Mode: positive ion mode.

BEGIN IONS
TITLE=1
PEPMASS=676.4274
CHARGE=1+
81.070 226 C6H9+
83.086 227 C6H11+
89.060 192 C4H9O2+
93.070 158 C7H9+
95.086 240 C7H11+
97.065 116 C6H9O+
97.102 412 C7H13+
107.086 312 C8H11+
109.101 207 C8H13+
111.081 114 C7H11O+
121.101 174 C9H13+
125.096 679
133.086 126 C6H13O3+
135.081 119 C9H11O+
135.117 330 C10H15+
153.091 183 C9H13O2+
153.127 206 C10H17O+
163.148 107 C12H19+
189.112 597 C9H17O4+
217.143 369 C11H21O4+
227.127 999 C12H19O4+
228.131 141
245.142 139 C15H19NO2+•
245.178 116 C16H23NO+•
255.159 496 C14H23O4+
283.190 200 C16H27O4+
397.221 148 C21H33O7+
415.232 198 C21H35O8+
425.253 274 C23H37O7+
443.263 343 C23H39O8+
444.267 119
453.284 376 C25H41O7+
454.287 125
471.296 316 C25H43O8+
623.377 215 C34H55O10+ (2 H2O + NH3 lost)
641.388 225 C34H57O11+ (H2O + NH3 lost)
END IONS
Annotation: Ion formula probably C34H62NO12+. Elutes at 5.2 min.

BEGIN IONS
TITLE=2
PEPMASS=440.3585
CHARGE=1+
81.070 75 C6H9+
83.086 85 C6H11+
85.102 244 C6H13+
87.045 37
89.060 999 C4H9O2+
90.063 47
93.070 43 C7H9+
95.086 88 C7H11+
97.102 80 C7H13+
107.086 46 C8H11+
109.101 66 C8H13+
111.044 26
117.091 34
119.086 30
121.101 51 C9H13+
123.117 40 C9H15+
125.096 45
133.086 550 C6H13O3+
134.089 38
135.117 42 C10H15+
141.164 33
147.117 36
161.132 27
177.112 184 C8H17O4+
185.190 31
195.122 29
229.216 82 C14H29O2+
240.232 58 C15H30NO+
241.191 26
242.175 178 C13H24NO3+
271.273 27
273.243 33
283.175 175 C12H27O7+
284.179 32
423.332 182 C22H47O7+ (NH3 lost)
424.336 74
END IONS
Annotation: [M+NH4]+ of C22H46O7; a weak lead is CCCCCCCCCCOCCOCCOCCOCCOCCOCCO or something close to it. Elutes at 5.3 min.
Chance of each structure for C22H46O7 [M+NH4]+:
  CCCCCCCCCCOCCOCCOCCOCCOCCOCCO: 0.39
  CC(C)CCCCCCCOCCOCCOCCOCCOCCOCCO: 0.06
  other: 0.55

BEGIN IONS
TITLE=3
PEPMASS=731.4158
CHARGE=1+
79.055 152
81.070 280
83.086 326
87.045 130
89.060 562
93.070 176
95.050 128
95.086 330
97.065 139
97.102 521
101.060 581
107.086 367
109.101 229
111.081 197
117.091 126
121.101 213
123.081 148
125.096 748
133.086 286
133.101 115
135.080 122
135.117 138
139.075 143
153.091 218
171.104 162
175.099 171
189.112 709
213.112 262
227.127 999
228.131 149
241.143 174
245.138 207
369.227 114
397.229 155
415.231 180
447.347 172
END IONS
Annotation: Fragments with one fitting formula: 135.117 C10H15+, 135.080 C9H11O+, 133.101 C10H13+, 133.086 C6H13O3+, 121.101 C9H13+, 117.091 C6H13O2+, 111.081 C7H11O+, 109.101 C8H13+, 107.086 C8H11+, 101.060 C5H9O2+, 97.102 C7H13+, 97.065 C6H9O+, 95.086 C7H11+, 95.050 C6H7O+, 93.070 C7H9+, 89.060 C4H9O2+, 87.045 C4H7O2+, 83.086 C6H11+, 81.070 C6H9+, 79.055 C6H7+. Commonly read as 133.086 (polyethylene glycol unit), 89.060 (polyethylene glycol unit), though other structures fit. Elutes at 5.2 min.

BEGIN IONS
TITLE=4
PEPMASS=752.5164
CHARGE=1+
81.070 75 C6H9+
83.086 72 C6H11+
87.045 310 C4H7O2+
89.060 999 C4H9O2+
93.070 84 C7H9+
95.086 83 C7H11+
97.101 80 C7H13+
105.070 52 C8H9+
107.086 118 C8H11+
109.102 80 C8H13+
119.086 65 C9H11+
121.065 200 C8H9O+
121.101 86 C9H13+
123.081 66
125.096 156
131.070 115 C6H11O3+
133.086 738 C6H13O3+
135.081 81 C9H11O+
147.080 147 C10H11O+
149.096 104 C10H13O+
163.112 70 C11H15O+
165.091 132 C10H13O2+
167.106 54 C10H15O2+
175.099 87
177.112 214 C8H17O4+
184.073 111 C9H12O4+•
189.114 91
191.106 57 C12H15O2+
227.127 188 C12H19O4+
233.190 260 C16H25O+
277.216 313 C18H29O2+
278.220 68
321.242 73 C20H33O3+
447.347 94
735.495 75
752.508 221 C38H74NO13+ precursor
END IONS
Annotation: [M+NH4]+ of C38H70O13; best candidate, uncertain: CC(C)(C)CC(C)(C)c1ccc(OCCOCCOCCOCCOCCOCCOCCOCCOCCOCCOCCOCCO)cc1. Elutes at 5.3 min.
Chance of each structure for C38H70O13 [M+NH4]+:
  CC(C)(C)CC(C)(C)c1ccc(OCCOCCOCCOCCOCCOCCOCCOCCOCCOCCOCCOCCO)cc1: 0.55
  CCCCCCCCc1ccc(OCCOCCOCCOCCOCCOCCOCCOCCOCCOCCOCCOCCO)cc1: 0.08
  other: 0.37

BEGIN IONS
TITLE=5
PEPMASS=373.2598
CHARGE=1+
81.070 447 C6H9+
83.050 251 C5H7O+
83.086 486 C6H11+
87.045 682 C4H7O2+
93.070 253 C7H9+
95.086 643 C7H11+
97.102 448 C7H13+
101.060 886 C5H9O2+
107.086 365 C8H11+
109.101 505 C8H13+
111.044 999 C6H7O2+
111.081 230 C7H11O+
115.039 776 C5H7O3+
119.086 234 C9H11+
121.101 445 C9H13+
123.117 399 C9H15+
125.096 247
129.055 776 C6H9O3+
133.103 178
135.117 460 C10H15+
139.112 208 C9H15O+
147.065 445 C6H11O4+
147.117 195 C11H15+
149.132 279 C11H17+
159.117 174 C12H15+
161.132 166 C12H17+
163.148 163 C12H19+
175.099 162
187.112 941 C13H15O+
188.115 155
191.179 402 C14H23+
205.195 217 C15H25+
209.190 405 C14H25O+
223.205 354 C15H27O+
227.200 368 C14H27O2+
357.247 173
END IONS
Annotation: C20H37O6+; most likely C20H36O6 as [M+H]+. No structure assigned. Elutes at 5.2 min.

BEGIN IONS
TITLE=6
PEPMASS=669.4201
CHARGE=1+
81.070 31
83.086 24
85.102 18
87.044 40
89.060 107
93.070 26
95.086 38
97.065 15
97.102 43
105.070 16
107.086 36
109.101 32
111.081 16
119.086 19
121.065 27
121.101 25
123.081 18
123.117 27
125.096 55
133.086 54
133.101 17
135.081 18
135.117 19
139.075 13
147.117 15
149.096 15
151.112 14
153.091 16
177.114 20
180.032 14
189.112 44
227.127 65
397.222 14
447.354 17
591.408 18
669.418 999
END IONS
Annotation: Tentative formulas, best first: C36H61O11+, score 0.74. The first would be C36H60O11 as [M+H]+. Assuming C36H61O11+: main product ions: 397.222 C21H33O7+, 227.127 C12H19O4+, 189.112 C9H17O4+, 153.091 C9H13O2+, 151.112 C10H15O+, 149.096 C10H13O+, 147.117 C11H15+, 139.075 C8H11O2+, 135.117 C10H15+, 135.081 C9H11O+, 133.101 C10H13+, 133.086 C6H13O3+, 123.117 C9H15+, 121.101 C9H13+, 121.065 C8H9O+, 119.086 C9H11+, 111.081 C7H11O+, 109.101 C8H13+, 107.086 C8H11+, 105.070 C8H9+, 97.102 C7H13+, 97.065 C6H9O+, 95.086 C7H11+, 93.070 C7H9+, 89.060 C4H9O2+, 87.044 C4H7O2+, 85.102 C6H13+, 83.086 C6H11+, 81.070 C6H9+. Elutes at 5.3 min.

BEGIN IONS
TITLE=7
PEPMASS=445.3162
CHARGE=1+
81.070 95 C6H9+
83.086 69 C6H11+
89.060 105
93.070 74 C7H9+
95.086 123 C7H11+
97.102 82 C7H13+
101.060 49 C5H9O2+
105.070 59 C8H9+
107.086 99 C8H11+
109.101 109 C8H13+
111.044 67 C6H7O2+
111.081 37 C7H11O+
119.086 57 C9H11+
121.065 85 C8H9O+
121.101 90 C9H13+
123.081 34
123.117 76 C9H15+
125.096 65
129.055 47 C6H9O3+
133.086 69
133.101 60 C10H13+
135.117 83 C10H15+
137.096 33 C9H13O+
137.133 40 C10H17+
145.101 39 C11H13+
147.117 52 C11H15+
149.133 51 C11H17+
159.117 47 C12H15+
161.132 39 C12H17+
163.148 33 C12H19+
165.091 59 C10H13O2+
173.134 39
315.180 76 C16H27O6+
427.331 33
429.300 53
445.314 999 C24H45O7+ precursor
END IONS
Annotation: Ion formula probably C24H45O7+. This scan alone may not settle the call. Elutes at 5.3 min.

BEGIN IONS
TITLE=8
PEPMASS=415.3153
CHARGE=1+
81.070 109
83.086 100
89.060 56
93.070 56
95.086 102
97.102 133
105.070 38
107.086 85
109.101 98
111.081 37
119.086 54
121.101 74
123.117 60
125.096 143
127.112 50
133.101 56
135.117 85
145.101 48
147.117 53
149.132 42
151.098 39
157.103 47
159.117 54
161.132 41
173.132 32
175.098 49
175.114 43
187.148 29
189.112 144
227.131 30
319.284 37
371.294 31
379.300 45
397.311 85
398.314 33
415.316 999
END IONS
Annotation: Fragments with one fitting formula: 173.132 C13H17+, 161.132 C12H17+, 159.117 C12H15+, 151.098 C7H11N4+, 149.132 C11H17+, 147.117 C11H15+, 145.101 C11H13+, 135.117 C10H15+, 133.101 C10H13+, 127.112 C8H15O+, 123.117 C9H15+, 121.101 C9H13+, 119.086 C9H11+, 111.081 C7H11O+, 109.101 C8H13+, 107.086 C8H11+, 105.070 C8H9+, 97.102 C7H13+, 95.086 C7H11+, 93.070 C7H9+, 89.060 C4H9O2+, 83.086 C6H11+, 81.070 C6H9+. Commonly read as 89.060 (polyethylene glycol unit), though other structures fit. Tentative formulas, best first: C22H43N2O5+, score 0.32. Elutes at 5.4 min.

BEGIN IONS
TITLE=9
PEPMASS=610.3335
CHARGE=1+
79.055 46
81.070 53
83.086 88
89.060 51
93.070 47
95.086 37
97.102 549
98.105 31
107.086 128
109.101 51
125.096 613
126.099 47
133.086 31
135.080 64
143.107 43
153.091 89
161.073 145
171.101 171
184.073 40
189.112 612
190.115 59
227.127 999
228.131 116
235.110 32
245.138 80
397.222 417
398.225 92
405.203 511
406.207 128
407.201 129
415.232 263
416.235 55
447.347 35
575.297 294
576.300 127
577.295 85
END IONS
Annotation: Losses from the precursor: H2O + NH3 to 575.297. Fragments with one fitting formula: 135.080 C9H11O+, 109.101 C8H13+, 107.086 C8H11+, 97.102 C7H13+, 89.060 C4H9O2+, 83.086 C6H11+, 81.070 C6H9+. Elutes at 5.3 min.

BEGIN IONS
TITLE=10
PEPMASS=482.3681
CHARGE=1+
81.070 38
83.086 39
85.102 31
89.060 105 C4H9O2+
93.070 20
95.086 57 C7H11+
97.102 47 C7H13+
107.086 25
109.101 42 C8H13+
117.091 28
121.101 22
123.117 22
125.096 36
133.086 60 C6H13O3+
177.112 25
189.112 22
227.200 999 C14H27O2+
228.204 175
401.303 24
447.357 20
END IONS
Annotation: [M+NH4]+ of C24H48O8; a weak lead is CCCCCCCCCCCC(=O)OCCOCCOCCOCCOCCOCCO or something close to it. Likely class: Fatty Acyls. Elutes at 5.4 min.
Chance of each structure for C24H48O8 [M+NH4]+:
  CCCCCCCCCCCC(=O)OCCOCCOCCOCCOCCOCCO: 0.57
  other: 0.43

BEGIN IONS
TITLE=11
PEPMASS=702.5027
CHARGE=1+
87.045 24
89.060 169 C4H9O2+
95.086 25
97.102 22
109.101 20
125.096 27
133.086 111 C6H13O3+
163.075 24
177.112 31
189.112 24
227.128 42 C12H19O4+
227.200 999 C14H27O2+
228.204 170
END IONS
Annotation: [M+NH4]+ of C34H68O13; probably CCCCCCCCCCCC(=O)OCCOCCOCCOCCOCCOCCOCCOCCOCCOCCOCCO or a near isomer. Elutes at 5.4 min.
Chance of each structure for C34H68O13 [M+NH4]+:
  CCCCCCCCCCCC(=O)OCCOCCOCCOCCOCCOCCOCCOCCOCCOCCOCCO: 0.74
  other: 0.26

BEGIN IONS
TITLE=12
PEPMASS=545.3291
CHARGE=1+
81.070 184 C6H9+
83.086 626 C6H11+
85.102 144 C6H13+
87.045 333 C4H7O2+
89.060 494 C4H9O2+
93.070 175 C7H9+
95.086 202 C7H11+
97.102 532 C7H13+
103.039 380 C4H7O3+
107.086 235 C8H11+
109.101 252 C8H13+
111.081 388 C7H11O+
121.065 248 C8H9O+
125.096 750
127.112 281 C8H15O+
131.070 158 C6H11O3+
133.086 331 C6H13O3+
135.080 151 C9H11O+
139.075 140 C8H11O2+
157.086 205 C8H13O3+
165.091 136 C10H13O2+
171.102 137 C9H15O3+
175.096 609 C8H15O4+
189.112 708 C9H17O4+
213.112 747 C11H17O4+
227.127 999 C12H19O4+
228.131 137
245.138 130 C12H21O5+
357.227 505 C19H33O6+
371.243 417 C20H35O6+
383.206 486 C20H31O7+
384.210 134
401.217 339 C20H33O8+
447.347 142
527.332 296
528.336 126
END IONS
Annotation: Ion formula probably C28H49O10+. Elutes at 5.3 min.

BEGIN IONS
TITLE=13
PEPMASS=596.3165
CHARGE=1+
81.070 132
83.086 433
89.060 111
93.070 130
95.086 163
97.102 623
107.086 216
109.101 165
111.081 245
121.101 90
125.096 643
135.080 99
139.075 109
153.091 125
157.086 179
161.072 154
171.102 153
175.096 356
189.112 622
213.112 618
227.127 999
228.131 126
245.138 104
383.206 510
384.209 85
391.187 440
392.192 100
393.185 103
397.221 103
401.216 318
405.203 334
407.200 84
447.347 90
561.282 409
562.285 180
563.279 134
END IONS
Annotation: Losses from the precursor: H2O + NH3 to 561.282. Fragments with one fitting formula: 171.102 C9H15O3+, 157.086 C8H13O3+, 135.080 C9H11O+, 121.101 C9H13+, 111.081 C7H11O+, 109.101 C8H13+, 107.086 C8H11+, 97.102 C7H13+, 95.086 C7H11+, 93.070 C7H9+, 89.060 C4H9O2+, 83.086 C6H11+, 81.070 C6H9+. Tentative formulas, best first: C29H46N3O10+, score 0.32. Elutes at 5.2 min.

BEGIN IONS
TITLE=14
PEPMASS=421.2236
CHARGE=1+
146.982 56
321.143 49
341.266 999 C18H38NaO4+ (SO3 lost)
342.269 249
END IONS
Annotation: [M+Na]+ of C18H38O7S; probably 2-[2-(2-dodecoxyethoxy)ethoxy]ethyl hydrogen sulfate, CCCCCCCCCCCCOCCOCCOCCOS(=O)(=O)O or a near isomer. Elutes at 5.3 min.
Chance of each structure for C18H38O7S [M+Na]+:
  2-[2-(2-dodecoxyethoxy)ethoxy]ethyl hydrogen sulfate, CCCCCCCCCCCCOCCOCCOCCOS(=O)(=O)O: 0.73
  other: 0.27

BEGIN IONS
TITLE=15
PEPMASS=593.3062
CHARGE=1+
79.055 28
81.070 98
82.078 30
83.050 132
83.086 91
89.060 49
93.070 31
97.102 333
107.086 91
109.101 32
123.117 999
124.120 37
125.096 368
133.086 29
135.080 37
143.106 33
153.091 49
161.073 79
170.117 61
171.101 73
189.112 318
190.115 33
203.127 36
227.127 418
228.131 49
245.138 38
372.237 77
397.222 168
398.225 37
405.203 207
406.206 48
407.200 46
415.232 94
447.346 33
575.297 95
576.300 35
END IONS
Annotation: Tentative formulas, best first: C30H45N2O10+, score 0.72. The first would be C30H44N2O10 as [M+H]+. Assuming C30H45N2O10+: fragment formulas: 575.297 C30H43N2O9+, 415.232 C21H35O8+, 405.203 C21H29N2O6+, 397.222 C21H33O7+, 372.237 C19H34NO6+, 227.127 C12H19O4+, 189.112 C9H17O4+, 171.101 C9H15O3+, 170.117 C9H16NO2+, 153.091 C9H13O2+, 123.117 C9H15+, 107.086 C8H11+, 97.102 C7H13+, 89.060 C4H9O2+, 83.086 C6H11+, 83.050 C5H7O+, 81.070 C6H9+. Elutes at 5.3 min.

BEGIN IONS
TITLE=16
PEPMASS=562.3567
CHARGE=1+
81.070 88 C6H9+
83.086 338 C6H11+
89.060 118 C4H9O2+
93.070 82 C7H9+
95.086 116 C7H11+
97.102 345 C7H13+
107.086 138 C8H11+
109.101 138 C8H13+
111.081 202 C7H11O+
123.117 100 C9H15+
125.096 538
127.112 182 C8H15O+
135.080 73 C9H11O+
139.075 82 C8H11O2+
153.091 87 C9H13O2+
157.086 152 C8H13O3+
171.102 121 C9H15O3+
175.096 362 C8H15O4+
189.112 586 C9H17O4+
213.112 619 C11H17O4+
214.115 82
227.127 999 C12H19O4+
228.131 156
245.138 130 C12H21O5+
357.227 550 C19H33O6+
358.230 135
371.243 390 C20H35O6+
372.245 91
383.206 382
384.209 107
397.222 92
401.217 318 C20H33O8+
402.219 89
415.233 80 C21H35O8+
527.319 392
528.324 160
END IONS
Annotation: Ion formula probably C28H52NO10+. Elutes at 5.3 min.

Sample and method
Listed for the study as a whole: Homo sapiens, environmental samples
Instrument: Orbitrap (Q-Exactive)
Study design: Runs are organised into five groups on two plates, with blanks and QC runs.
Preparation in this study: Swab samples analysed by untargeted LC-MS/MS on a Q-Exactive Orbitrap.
Sample: material: swab
Repository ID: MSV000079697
